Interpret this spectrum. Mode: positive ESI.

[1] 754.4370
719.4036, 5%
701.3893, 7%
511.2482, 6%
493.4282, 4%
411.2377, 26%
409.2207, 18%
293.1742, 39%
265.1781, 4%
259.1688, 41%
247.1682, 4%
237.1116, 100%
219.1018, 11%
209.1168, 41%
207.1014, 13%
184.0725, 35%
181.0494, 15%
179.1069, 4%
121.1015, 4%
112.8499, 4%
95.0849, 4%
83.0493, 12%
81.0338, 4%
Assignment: Ranked ion formulas (unconfirmed): C39H64NO13+ (score 0.68, explains 89%). Under C39H64NO13+: fragment formulas: 701.3893 C39H57O11+, 411.2377 C22H35O7+, 409.2207 C22H33O7+, 293.1742 C17H25O4+, 259.1688 C17H23O2+, 247.1682 C16H23O2+, 237.1116 C13H17O4+, 219.1018 C13H15O3+, 209.1168 C12H17O3+, 207.1014 C12H15O3+, 181.0494 C9H9O4+, 179.1069 C11H15O2+, 121.1015 C9H13+, 95.0849 C7H11+, 83.0493 C5H7O+, 81.0338 C5H5O+. RT 10.3 min.
